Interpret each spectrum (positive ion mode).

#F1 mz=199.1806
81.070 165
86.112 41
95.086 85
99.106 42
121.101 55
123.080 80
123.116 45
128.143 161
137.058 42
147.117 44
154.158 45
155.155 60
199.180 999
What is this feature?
Ion C11H23N2O+, likely [M+H]+ of C11H22N2O; structure open. Elutes at 12.2 min.
Peak formulas, by exact mass: 81.070: C6H9+ | 95.086: C7H11+ | 121.101: C9H13+ (C2H10N2O lost) | 123.116: C9H15+ (C2H8N2O lost) | 128.143: C8H18N+ (C3H5NO lost) | 155.155: C9H19N2+ (C2H4O lost) | 199.180: C11H23N2O+ (precursor)

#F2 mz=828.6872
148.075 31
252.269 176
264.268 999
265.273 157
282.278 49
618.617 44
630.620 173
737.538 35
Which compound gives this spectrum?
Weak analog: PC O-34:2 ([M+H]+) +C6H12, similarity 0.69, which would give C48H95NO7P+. Elutes at 2.5 min.

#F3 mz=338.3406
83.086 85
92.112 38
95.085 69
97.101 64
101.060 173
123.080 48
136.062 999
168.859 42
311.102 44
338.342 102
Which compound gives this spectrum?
Fragments with one fitting formula: 136.062 C5H6N5+, 101.060 C5H9O2+, 97.101 C7H13+, 95.085 C7H11+, 83.086 C6H11+. Commonly read as 136.062 (protonated adenine), though other structures fit. Elutes at 0.7 min.

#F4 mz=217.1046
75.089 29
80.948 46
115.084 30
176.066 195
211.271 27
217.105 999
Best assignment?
Formula candidates: C14H17S+ 0.22. Elutes at 4.5 min.

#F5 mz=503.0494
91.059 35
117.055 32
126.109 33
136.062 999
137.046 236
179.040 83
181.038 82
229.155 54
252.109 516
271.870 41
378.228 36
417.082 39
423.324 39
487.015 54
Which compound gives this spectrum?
Fragments with one fitting formula: 137.046 C5H5N4O+, 136.062 C5H6N5+. Commonly read as 136.062 (protonated adenine), though other structures fit. Elutes at 2.2 min.

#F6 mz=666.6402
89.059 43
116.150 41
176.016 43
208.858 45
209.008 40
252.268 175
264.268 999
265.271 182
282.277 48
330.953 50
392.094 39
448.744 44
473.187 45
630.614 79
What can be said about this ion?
Ion formula probably C42H84NO4+. This ion alone may not settle the call. Elutes at 12.7 min.
Peak formulas, by exact mass: 252.268: C17H34N+ | 264.268: C18H34N+

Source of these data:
Species: Homo sapiens
Mass spectrometer: Q Exactive
Treatment: tobramycin
Clinical group: cystic fibrosis
Extract: methanol, then water/methanol 4:1
Aspergillus reads: present
Material: sputum
Method: HILIC positive DDA Q Exactive
Dataset: HILIC LC-MS/MS of sputum from CF patients treated with tobramycin
